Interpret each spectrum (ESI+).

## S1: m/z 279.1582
149.023/10000 "C8H5O3+"
-> Ion C16H23O4+, likely [M+H]+ of C16H22O4; structure open. Class: Benzene and substituted derivatives. Retention time: 25.4 min.
Chance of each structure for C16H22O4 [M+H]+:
- Dibutyl phthalate, CCCCOC(=O)c1ccccc1C(=O)OCCCC: 0.27
- Diisobutyl phthalate, CC(C)COC(=O)c1ccccc1C(=O)OCC(C)C: 0.06
- Octyl hydrogen phthalate, CCCCCCCCOC(=O)c1ccccc1C(=O)O: 0.05
- other: 0.62

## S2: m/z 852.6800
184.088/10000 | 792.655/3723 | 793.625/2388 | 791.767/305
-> Probably PC O-42:4, C50H94NO7P, as [M+H]+. A better scan would help confirm this. Retention time: 24.0 min.

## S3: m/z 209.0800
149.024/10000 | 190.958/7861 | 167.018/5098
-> Ion formula C11H13O4+; adduct and structure open. A better scan would help confirm this. Some main peaks are unassigned, so the spectrum may be mixed. Retention time: 25.1 min.

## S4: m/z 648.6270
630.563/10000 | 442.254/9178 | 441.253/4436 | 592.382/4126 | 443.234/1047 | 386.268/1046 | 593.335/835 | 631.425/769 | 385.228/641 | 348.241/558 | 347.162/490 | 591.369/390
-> Ion formula C42H82NO3+; adduct and structure open. A better scan would help confirm this. Retention time: 24.6 min.

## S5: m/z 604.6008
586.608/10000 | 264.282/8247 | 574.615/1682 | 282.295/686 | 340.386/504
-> Reads as inorganic or metal-containing ion. Retention time: 24.4 min.

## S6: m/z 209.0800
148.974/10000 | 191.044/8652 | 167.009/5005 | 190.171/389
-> Ion formula probably C11H13O4+. Some main peaks are unassigned, so the spectrum may be mixed. Retention time: 24.8 min.

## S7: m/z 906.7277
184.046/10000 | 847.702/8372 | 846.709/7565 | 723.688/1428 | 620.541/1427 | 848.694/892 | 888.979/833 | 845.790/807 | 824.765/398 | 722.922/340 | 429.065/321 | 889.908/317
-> Ion formula probably C54H101NO7P+. A better scan would help confirm this. Retention time: 24.7 min.

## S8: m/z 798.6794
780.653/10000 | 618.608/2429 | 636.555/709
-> Ion formula C47H92NO8+; adduct and structure open. A better scan would help confirm this. Retention time: 23.9 min.

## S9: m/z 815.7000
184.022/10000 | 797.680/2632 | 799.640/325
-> Ion formula C47H96N2O6P+; adduct and structure open. A better scan would help confirm this. Some main peaks are unassigned, so the spectrum may be mixed. Retention time: 24.5 min.

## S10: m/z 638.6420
620.633/10000 "C41H82NO2+" | 284.294/3281 "C18H38NO+" | 354.373/1562 "C23H48NO+" | 266.284/1545 "C18H36N+" | 302.305/817 "C18H40NO2+" | 602.623/687 "C41H80NO+"
-> Probably Cer 41:0;O2, C41H83NO3, as [M+H]+. Retention time: 25.2 min.

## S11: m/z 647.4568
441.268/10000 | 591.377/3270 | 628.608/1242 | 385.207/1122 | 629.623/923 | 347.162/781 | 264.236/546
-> Ion formula C42H64O3P+; adduct and structure open. A better scan would help confirm this. Retention time: 24.7 min.

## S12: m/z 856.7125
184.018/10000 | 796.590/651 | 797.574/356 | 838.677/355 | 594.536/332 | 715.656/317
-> Ion formula probably C50H99NO7P+. A better scan would help confirm this. Some main peaks are unassigned, so the spectrum may be mixed. Retention time: 24.9 min.

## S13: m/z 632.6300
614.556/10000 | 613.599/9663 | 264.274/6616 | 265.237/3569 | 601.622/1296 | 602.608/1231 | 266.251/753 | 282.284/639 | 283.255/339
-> Ion formula C42H82NO2+; adduct and structure open. A better scan would help confirm this. Some main peaks are unassigned, so the spectrum may be mixed. Retention time: 24.5 min.

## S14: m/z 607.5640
607.566/10000 "precursor" | 95.085/3342 "C7H11+" | 109.101/2476 "C8H13+" | 97.101/1792 "C7H13+" | 267.268/1738 "C18H35O+" | 123.117/1637 "C9H15+" | 111.117/1051 "C8H15+" | 137.132/872 "C10H17+" | 249.258/499 "C18H33+" | 151.148/365 "C11H19+" | 268.272/296 | 125.132/258 "C9H17+" | 96.089/216 | 165.164/181 "C12H21+"
-> Ion formula C39H75O4+; adduct and structure open. Class: Glycerolipids. Retention time: 24.9 min.

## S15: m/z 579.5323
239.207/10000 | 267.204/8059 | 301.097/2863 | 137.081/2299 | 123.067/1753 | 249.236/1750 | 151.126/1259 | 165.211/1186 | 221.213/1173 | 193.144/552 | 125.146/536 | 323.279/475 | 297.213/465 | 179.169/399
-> Ion formula C37H71O4+; adduct and structure open. A better scan would help confirm this. Retention time: 24.2 min.

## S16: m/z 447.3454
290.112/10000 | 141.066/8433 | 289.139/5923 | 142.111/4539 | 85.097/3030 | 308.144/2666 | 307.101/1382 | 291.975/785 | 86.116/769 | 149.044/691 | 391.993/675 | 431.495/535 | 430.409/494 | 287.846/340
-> Ion formula probably C28H47O4+. A better scan would help confirm this. Some main peaks are unassigned, so the spectrum may be mixed. Retention time: 25.1 min.

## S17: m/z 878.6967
184.032/10000 | 818.685/3135 | 819.637/1766 | 820.742/513 | 592.531/402 "C37H70NO4+" | 695.734/345
-> Probably PC O-44:5, C52H96NO7P, as [M+H]+. A better scan would help confirm this. Retention time: 23.9 min.

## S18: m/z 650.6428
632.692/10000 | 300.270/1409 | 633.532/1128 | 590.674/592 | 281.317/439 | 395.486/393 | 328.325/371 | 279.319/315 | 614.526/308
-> Ion formula probably C42H84NO3+. Some main peaks are unassigned, so the spectrum may be mixed. Retention time: 25.4 min.

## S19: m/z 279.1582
149.023/10000 "C8H5O3+"
-> Ion C16H23O4+, likely [M+H]+ of C16H22O4; structure open. Class: Benzene and substituted derivatives. A better scan would help confirm this. Retention time: 24.7 min.
Chance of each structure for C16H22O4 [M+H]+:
- Dibutyl phthalate, CCCCOC(=O)c1ccccc1C(=O)OCCCC: 0.25
- Diisobutyl phthalate, CC(C)COC(=O)c1ccccc1C(=O)OCC(C)C: 0.07
- Octyl hydrogen phthalate, CCCCCCCCOC(=O)c1ccccc1C(=O)O: 0.06
- other: 0.62

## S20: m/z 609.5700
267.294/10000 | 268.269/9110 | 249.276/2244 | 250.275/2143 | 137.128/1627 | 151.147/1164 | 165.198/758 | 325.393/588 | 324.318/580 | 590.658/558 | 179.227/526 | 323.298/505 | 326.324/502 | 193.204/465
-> Ion formula probably C39H75O4+. What was isolated is the M+2 isotope of that ion. Retention time: 25.0 min.

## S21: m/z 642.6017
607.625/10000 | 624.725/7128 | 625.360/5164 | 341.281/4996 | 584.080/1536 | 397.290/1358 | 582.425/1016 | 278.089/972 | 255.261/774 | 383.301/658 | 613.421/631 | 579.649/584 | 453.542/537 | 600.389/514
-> Ion formula probably C39H80NO5+. A better scan would help confirm this. Retention time: 25.0 min.

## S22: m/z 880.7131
184.001/10000 "C3H7NO6P+" | 880.718/5088 "precursor" | 820.666/4138 "C50H93O6P+•" | 821.649/1885 | 594.455/544 | 819.670/330
-> A weak lead: PC O-44:4, C52H98NO7P, [M+H]+. A better scan would help confirm this. Retention time: 24.7 min.

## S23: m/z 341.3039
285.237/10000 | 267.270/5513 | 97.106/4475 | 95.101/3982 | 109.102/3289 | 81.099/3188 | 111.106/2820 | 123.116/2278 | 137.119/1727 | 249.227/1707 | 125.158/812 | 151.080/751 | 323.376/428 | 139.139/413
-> Ion formula probably C21H41O3+. A better scan would help confirm this. Some main peaks are unassigned, so the spectrum may be mixed. Retention time: 25.0 min.

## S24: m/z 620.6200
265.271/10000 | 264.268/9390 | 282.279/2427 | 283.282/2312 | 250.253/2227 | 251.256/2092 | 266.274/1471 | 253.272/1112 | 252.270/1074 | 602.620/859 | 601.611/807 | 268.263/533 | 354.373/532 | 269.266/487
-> Ion formula probably C41H80NO2+. What was isolated is the M+2 isotope of that ion. Retention time: 24.9 min.

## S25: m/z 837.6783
654.616/10000 | 778.608/4453 "C44H86NNaO6P+" | 146.982/1112 "C2H5NaO4P+" | 837.682/366 "precursor" | 655.624/320
-> Probably SM 42:1;O2, C47H95N2O6P, as [M+Na]+. Retention time: 24.2 min.

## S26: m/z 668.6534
650.644/10000 "C42H84NO3+" | 282.279/5293 "C18H36NO+" | 300.289/5225 "C18H38NO2+" | 264.268/3306 "C18H34N+" | 318.300/2423 "C18H40NO3+" | 632.633/2006 "C42H82NO2+" | 368.388/1505 "C24H50NO+" | 265.252/1149 "C18H33O+" | 311.294/501 "C20H39O2+" | 283.263/482 "C18H35O2+" | 252.268/406 "C17H34N+"
-> Probably Cer 42:0;O3, C42H85NO4, as [M+H]+. Retention time: 24.8 min.

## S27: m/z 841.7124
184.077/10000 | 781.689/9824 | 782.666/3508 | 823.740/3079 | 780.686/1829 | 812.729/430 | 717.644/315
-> Ion formula C49H98N2O6P+; adduct and structure open. A better scan would help confirm this. Retention time: 24.2 min.

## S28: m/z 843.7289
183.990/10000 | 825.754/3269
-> Ion formula probably C49H100N2O6P+. Some main peaks are unassigned, so the spectrum may be mixed. Retention time: 25.0 min.

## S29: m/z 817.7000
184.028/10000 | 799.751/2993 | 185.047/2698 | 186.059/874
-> Ion formula probably C47H96N2O6P+. What was isolated is the M+2 isotope of that ion. Retention time: 24.3 min.

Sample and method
Sample origin: Homo sapiens
Acquired on: LTQ Velos ETD
Sample metadata: method: LC-MS/MS lipidomics, positive mode; material: blood plasma; clinical group: undiagnosed disease network participant (proband or relative)
Title: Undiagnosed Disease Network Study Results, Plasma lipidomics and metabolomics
